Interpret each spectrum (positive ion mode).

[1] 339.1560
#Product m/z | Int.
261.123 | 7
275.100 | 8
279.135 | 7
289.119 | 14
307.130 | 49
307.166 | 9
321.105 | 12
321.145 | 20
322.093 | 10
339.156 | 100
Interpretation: Ion formula probably C16H23N2O6+. Another ion of the same compound would help confirm this. Retention 170 s.
Assigned peaks: 279.135: C14H19N2O4+ (C2H4O2 lost); 289.119: C15H17N2O4+ (CH6O2 lost); 307.130: C15H19N2O5+ (CH4O lost); 321.145: C16H21N2O5+ (H2O lost); 339.156: precursor

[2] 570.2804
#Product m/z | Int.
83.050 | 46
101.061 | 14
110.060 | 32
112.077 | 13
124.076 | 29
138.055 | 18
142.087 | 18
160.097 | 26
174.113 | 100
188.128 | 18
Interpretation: By mass alone: 112.077 C6H10NO+, 101.061 C5H9O2+, 83.050 C5H7O+. Retention 164 s.

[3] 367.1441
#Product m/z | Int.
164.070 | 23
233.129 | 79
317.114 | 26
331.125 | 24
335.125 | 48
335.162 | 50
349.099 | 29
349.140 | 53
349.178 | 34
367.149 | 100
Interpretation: Ion formula probably C21H20FN2O3+. This scan alone may not settle the call. Retention 171 s.

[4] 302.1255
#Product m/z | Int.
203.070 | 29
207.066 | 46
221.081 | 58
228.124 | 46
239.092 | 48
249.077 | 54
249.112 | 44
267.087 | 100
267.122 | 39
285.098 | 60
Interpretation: Ion formula probably C13H20NO7+. Retention 166 s.
Assigned peaks: 203.070: C12H11O3+ (CH9NO4 lost); 207.066: C11H11O4+ (C2H9NO3 lost); 221.081: C12H13O4+ (CH7NO3 lost); 228.124: C11H18NO4+ (C2H2O3 lost); 239.092: C12H15O5+ (CH5NO2 lost); 249.077: C13H13O5+ (2 H2O + NH3 lost); 267.087: C13H15O6+ (H2O + NH3 lost); 285.098: C13H17O7+ (NH3 lost)

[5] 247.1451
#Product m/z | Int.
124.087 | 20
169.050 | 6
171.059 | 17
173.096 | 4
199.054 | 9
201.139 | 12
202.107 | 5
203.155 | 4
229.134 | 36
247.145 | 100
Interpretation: Ion formula probably C14H19N2O2+. This scan alone may not settle the call. Retention 165 s.
Assigned peaks: 173.096: C12H13O+ (C2H6N2O lost); 201.139: C13H17N2+ (CH2O2 lost); 203.155: C13H19N2+ (CO2 lost); 229.134: C14H17N2O+ (H2O lost); 247.145: precursor

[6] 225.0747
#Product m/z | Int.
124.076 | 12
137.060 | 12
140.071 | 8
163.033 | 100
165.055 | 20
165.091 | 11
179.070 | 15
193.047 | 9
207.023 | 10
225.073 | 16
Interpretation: Likely formula C11H12O5 ([M+H]+, ion C11H13O5+). Some main peaks are unassigned, so the spectrum may be mixed. Retention 164 s.

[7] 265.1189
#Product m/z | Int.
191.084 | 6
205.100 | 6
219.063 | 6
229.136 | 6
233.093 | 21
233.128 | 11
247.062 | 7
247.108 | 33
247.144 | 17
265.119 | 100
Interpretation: Ion formula probably C13H17N2O4+. Retention 163 s.
Assigned peaks: 233.093: C12H13N2O3+ (CH4O lost); 247.108: C13H15N2O3+ (H2O lost); 265.119: precursor

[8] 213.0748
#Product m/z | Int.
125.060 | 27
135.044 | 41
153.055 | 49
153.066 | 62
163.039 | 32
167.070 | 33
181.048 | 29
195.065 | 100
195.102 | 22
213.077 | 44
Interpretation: Ion formula probably C10H13O5+. Retention 165 s.
Assigned peaks: 125.060: C7H9O2+ (C3H4O3 lost); 135.044: C8H7O2+ (C2H6O3 lost); 153.055: C8H9O3+ (C2H4O2 lost); 163.039: C9H7O3+ (CH6O2 lost); 167.070: C9H11O3+ (CH2O2 lost); 195.065: C10H11O4+ (H2O lost); 213.077: precursor

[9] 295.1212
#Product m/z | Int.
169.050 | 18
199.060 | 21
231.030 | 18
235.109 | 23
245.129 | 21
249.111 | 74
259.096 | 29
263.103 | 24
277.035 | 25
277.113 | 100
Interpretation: Unassigned. Retention 149 s.

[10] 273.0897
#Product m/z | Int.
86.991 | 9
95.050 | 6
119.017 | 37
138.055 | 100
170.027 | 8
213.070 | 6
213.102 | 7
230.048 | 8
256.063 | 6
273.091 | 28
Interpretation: Likely formula C11H16N2O4S ([M+H]+, ion C11H17N2O4S+). Retention 149 s.
Assigned peaks: 86.991: C3H3OS+; 95.050: C6H7O+; 119.017: C4H7O2S+; 138.055: C7H8NO2+; 170.027: C7H8NO2S+; 213.070: C9H13N2O2S+ (C2H4O2 lost); 230.048: C9H12NO4S+ (C2H5N lost); 273.091: precursor

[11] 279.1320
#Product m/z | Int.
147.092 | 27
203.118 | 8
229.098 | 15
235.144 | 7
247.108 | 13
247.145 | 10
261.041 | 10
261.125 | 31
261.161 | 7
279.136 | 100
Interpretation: Likely formula C14H18N2O4 ([M+H]+, ion C14H19N2O4+). Retention 162 s.
Assigned peaks: 147.092: C9H11N2+; 203.118: C12H15N2O+ (C2H4O3 lost); 229.098: C13H13N2O2+ (CH6O2 lost); 235.144: C13H19N2O2+ (CO2 lost); 247.108: C13H15N2O3+ (CH4O lost); 261.125: C14H17N2O3+ (H2O lost); 279.136: precursor

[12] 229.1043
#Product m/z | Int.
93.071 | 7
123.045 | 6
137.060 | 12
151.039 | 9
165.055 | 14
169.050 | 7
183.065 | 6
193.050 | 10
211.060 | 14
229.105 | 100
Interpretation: By mass alone: 93.071 C7H9+. Retention 148 s.

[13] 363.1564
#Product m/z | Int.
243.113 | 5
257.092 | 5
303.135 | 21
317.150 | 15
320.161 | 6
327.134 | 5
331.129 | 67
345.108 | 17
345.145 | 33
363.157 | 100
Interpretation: Likely formula C18H22N2O6 ([M+H]+, ion C18H23N2O6+). This scan alone may not settle the call. Retention 163 s.
Assigned peaks: 243.113: C14H15N2O2+; 257.092: C14H13N2O3+; 303.135: C16H19N2O4+ (C2H4O2 lost); 317.150: C17H21N2O4+ (CH2O2 lost); 327.134: C18H19N2O4+ (2 H2O lost); 331.129: C17H19N2O5+ (CH4O lost); 345.145: C18H21N2O5+ (H2O lost); 363.157: precursor

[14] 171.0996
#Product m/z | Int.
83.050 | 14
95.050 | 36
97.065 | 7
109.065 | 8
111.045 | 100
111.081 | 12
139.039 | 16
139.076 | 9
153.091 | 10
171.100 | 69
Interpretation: By mass alone: 97.065 C6H9O+, 95.050 C6H7O+. Retention 169 s.

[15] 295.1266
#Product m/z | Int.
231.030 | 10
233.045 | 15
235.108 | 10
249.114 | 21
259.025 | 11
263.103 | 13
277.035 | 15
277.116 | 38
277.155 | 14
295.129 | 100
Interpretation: Ion formula probably C12H20N2NaO5+. Another ion of the same compound would help confirm this. Retention 150 s.

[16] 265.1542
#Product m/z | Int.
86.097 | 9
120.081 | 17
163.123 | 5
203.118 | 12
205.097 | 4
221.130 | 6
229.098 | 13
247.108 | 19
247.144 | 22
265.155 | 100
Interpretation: Likely formula C14H20N2O3 ([M+H]+, ion C14H21N2O3+). Retention 144 s.
Assigned peaks: 86.097: C5H12N+; 120.081: C8H10N+; 163.123: C10H15N2+; 203.118: C12H15N2O+ (C2H6O2 lost); 221.130: C12H17N2O2+ (C2H4O lost); 247.144: C14H19N2O2+ (H2O lost); 265.155: precursor

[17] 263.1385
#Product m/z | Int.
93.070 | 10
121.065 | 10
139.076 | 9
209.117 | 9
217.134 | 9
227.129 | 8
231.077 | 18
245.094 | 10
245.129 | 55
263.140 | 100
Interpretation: Likely formula C14H18N2O3 ([M+H]+, ion C14H19N2O3+). Retention 157 s.
Assigned peaks: 93.070: C7H9+; 121.065: C8H9O+; 139.076: C8H11O2+; 209.117: C12H17O3+ (C2H2N2 lost); 217.134: C13H17N2O+ (CH2O2 lost); 245.129: C14H17N2O2+ (H2O lost); 263.140: precursor

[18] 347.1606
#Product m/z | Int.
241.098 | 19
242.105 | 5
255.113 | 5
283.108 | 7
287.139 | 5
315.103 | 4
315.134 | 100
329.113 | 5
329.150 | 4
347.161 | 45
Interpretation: Tentatively COc1cc(-c2nc3c(n2O)C(=O)CC(C)(C)C3)cc(OC)c1OC or a related isomer (C18H22N2O5, [M+H]+). Retention 171 s.
Assigned peaks: 241.098: C14H13N2O2+; 255.113: C15H15N2O2+ (C3H8O3 lost); 283.108: C16H15N2O3+ (C2H8O2 lost); 315.134: C17H19N2O4+ (CH4O lost); 347.161: precursor

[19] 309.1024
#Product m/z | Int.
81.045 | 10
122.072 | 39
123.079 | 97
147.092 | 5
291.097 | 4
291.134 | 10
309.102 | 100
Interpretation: Ion formula probably C13H17N4O3S+. Retention 149 s.
Assigned peaks: 81.045: C4H5N2+; 122.072: C6H8N3+; 123.079: C6H9N3+•; 147.092: C9H11N2+; 309.102: precursor
Ranked candidates: cycotiamine, CC(=C1CCOC(=O)S1)N(C=O)Cc1cnc(C)nc1N as [M+H]+ (0.30); Cc1ncc(C[n+]2csc(CCOC(=O)O)c2C)c(N)n1 as [M]+ (in silico) (0.06); something else (0.64)

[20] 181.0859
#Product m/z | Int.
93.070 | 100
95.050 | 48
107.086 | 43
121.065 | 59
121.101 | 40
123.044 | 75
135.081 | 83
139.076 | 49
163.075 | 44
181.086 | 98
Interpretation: Composition C10H13O3+; not identified further. This scan alone may not settle the call. Retention 158 s.
Assigned peaks: 93.070: C7H9+ (C3H4O3 lost); 95.050: C6H7O+ (C4H6O2 lost); 107.086: C8H11+ (C2H2O3 lost); 121.065: C8H9O+ (C2H4O2 lost); 123.044: C7H7O2+ (C3H6O lost); 135.081: C9H11O+ (CH2O2 lost); 139.076: C8H11O2+ (C2H2O lost); 181.086: precursor

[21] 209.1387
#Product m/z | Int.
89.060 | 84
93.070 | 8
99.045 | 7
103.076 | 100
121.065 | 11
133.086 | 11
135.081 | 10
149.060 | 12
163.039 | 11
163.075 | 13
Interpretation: Tentatively COCCOCCOCCOCCO or a related isomer (C9H20O5, [M+H]+). Retention 157 s.
Assigned peaks: 89.060: C4H9O2+; 93.070: C7H9+; 99.045: C5H7O2+; 103.076: C5H11O2+; 121.065: C8H9O+ (CH12O4 lost); 133.086: C6H13O3+ (C3H8O2 lost)
Ranked candidates for C9H20O5 [M+H]+: COCCOCCOCCOCCO (0.42); something else (0.58)

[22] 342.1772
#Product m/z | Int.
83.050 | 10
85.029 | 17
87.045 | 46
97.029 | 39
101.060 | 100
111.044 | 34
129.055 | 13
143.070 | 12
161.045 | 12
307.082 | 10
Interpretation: Likely formula C13H24O9 ([M+NH4]+, ion C13H28NO9+). Retention 154 s.
Assigned peaks: 83.050: C5H7O+; 85.029: C4H5O2+; 87.045: C4H7O2+; 97.029: C5H5O2+; 101.060: C5H9O2+; 111.044: C6H7O2+; 129.055: C6H9O3+; 143.070: C7H11O3+; 161.045: C6H9O5+

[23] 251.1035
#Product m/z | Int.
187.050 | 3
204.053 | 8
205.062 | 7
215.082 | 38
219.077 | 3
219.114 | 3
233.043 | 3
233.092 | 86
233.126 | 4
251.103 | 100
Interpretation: Likely formula C12H14N2O4 ([M+H]+, ion C12H15N2O4+). Retention 157 s.
Assigned peaks: 205.062: C10H9N2O3+ (C2H6O lost); 215.082: C12H11N2O2+ (2 H2O lost); 233.092: C12H13N2O3+ (H2O lost); 251.103: precursor

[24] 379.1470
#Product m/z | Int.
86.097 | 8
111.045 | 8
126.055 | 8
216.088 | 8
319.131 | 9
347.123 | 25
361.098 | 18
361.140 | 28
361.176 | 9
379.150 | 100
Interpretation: Ion formula probably C19H21F2N2O4+. This scan alone may not settle the call. Retention 161 s.
Assigned peaks: 86.097: C5H12N+; 126.055: C6H8NO2+; 347.123: C18H17F2N2O3+ (CH4O lost); 379.150: precursor

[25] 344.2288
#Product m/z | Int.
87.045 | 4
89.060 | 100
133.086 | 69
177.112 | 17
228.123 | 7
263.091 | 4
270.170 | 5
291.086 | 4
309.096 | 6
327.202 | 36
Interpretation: [M+NH4]+ of C14H30O8; probably heptaethylene glycol, OCCOCCOCCOCCOCCOCCOCCO or a near isomer. Retention 172 s.
Assigned peaks: 89.060: C4H9O2+; 133.086: C6H13O3+; 177.112: C8H17O4+; 228.123: C11H18NO4+; 327.202: C14H31O8+ (NH3 lost)
Ranked candidates for C14H30O8 [M+NH4]+: heptaethylene glycol, OCCOCCOCCOCCOCCOCCOCCO (0.14); something else (0.86)

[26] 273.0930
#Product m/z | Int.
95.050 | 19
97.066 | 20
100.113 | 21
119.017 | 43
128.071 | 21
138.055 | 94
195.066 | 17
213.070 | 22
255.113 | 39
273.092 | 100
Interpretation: By mass alone: 100.113 C6H14N+, 97.066 C6H9O+, 95.050 C6H7O+. Retention 151 s.

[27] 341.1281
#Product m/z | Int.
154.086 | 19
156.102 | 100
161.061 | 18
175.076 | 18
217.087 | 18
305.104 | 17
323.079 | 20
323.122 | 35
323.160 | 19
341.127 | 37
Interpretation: No confident match or formula. Retention 166 s.

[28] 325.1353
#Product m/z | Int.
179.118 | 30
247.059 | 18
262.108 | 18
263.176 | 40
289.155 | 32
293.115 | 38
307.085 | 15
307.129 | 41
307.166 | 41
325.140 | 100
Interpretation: No confident match or formula. Retention 169 s.

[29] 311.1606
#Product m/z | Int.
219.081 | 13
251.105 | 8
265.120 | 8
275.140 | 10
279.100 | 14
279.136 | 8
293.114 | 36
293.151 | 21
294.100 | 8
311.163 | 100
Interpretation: Composition C15H23N2O5+; not identified further. Another ion of the same compound would help confirm this. Retention 155 s.

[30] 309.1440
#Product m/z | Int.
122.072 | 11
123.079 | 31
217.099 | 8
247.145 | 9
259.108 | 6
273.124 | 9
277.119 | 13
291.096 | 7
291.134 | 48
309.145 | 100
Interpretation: Likely formula C15H20N2O5 ([M+H]+, ion C15H21N2O5+). Retention 153 s.
Assigned peaks: 247.145: C14H19N2O2+ (CH2O3 lost); 259.108: C14H15N2O3+ (CH6O2 lost); 273.124: C15H17N2O3+ (2 H2O lost); 277.119: C14H17N2O4+ (CH4O lost); 291.134: C15H19N2O4+ (H2O lost); 309.145: precursor

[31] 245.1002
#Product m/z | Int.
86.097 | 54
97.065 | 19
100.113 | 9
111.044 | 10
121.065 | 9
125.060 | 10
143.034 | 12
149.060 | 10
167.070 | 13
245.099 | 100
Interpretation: By mass alone: 86.097 C5H12N+. Commonly read as 86.097 (leucine or isoleucine immonium), though other structures fit. Retention 159 s.

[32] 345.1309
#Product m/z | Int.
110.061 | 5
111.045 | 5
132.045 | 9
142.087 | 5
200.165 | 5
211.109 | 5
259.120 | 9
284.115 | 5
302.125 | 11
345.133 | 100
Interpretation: Losses from the precursor: HNCO to 302.125. By mass alone: 111.045 C6H7O2+, 110.061 C6H8NO+. Retention 153 s.

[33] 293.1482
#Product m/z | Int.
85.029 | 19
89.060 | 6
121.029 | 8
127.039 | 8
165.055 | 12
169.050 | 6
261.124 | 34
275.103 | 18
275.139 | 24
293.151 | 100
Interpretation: Likely formula C15H20N2O4 ([M+H]+, ion C15H21N2O4+). Retention 170 s.
Assigned peaks: 85.029: C4H5O2+; 121.029: C7H5O2+; 127.039: C6H7O3+; 165.055: C9H9O3+; 169.050: C8H9O4+; 261.124: C14H17N2O3+ (CH4O lost); 275.139: C15H19N2O3+ (H2O lost); 293.151: precursor

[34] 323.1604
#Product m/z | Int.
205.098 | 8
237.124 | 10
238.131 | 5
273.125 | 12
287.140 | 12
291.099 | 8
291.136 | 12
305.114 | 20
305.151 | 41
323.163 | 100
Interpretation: Ion formula probably C16H23N2O5+. Retention 167 s.
Assigned peaks: 205.098: C11H13N2O2+; 237.124: C12H17N2O3+ (C4H6O2 lost); 238.131: C12H18N2O3+•; 273.125: C15H17N2O3+ (CH6O2 lost); 287.140: C16H19N2O3+ (2 H2O lost); 291.136: C15H19N2O4+ (CH4O lost); 305.151: C16H21N2O4+ (H2O lost); 323.163: precursor

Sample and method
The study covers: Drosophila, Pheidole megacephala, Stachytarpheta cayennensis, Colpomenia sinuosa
Acquired on: Q Exactive
Preparation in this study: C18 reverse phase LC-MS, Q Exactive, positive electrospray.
Latitude and longitude as deposited: 21.64 N, 158.06 W
Extract: methanol (100%)
Material: seawater dissolved organic matter
Method: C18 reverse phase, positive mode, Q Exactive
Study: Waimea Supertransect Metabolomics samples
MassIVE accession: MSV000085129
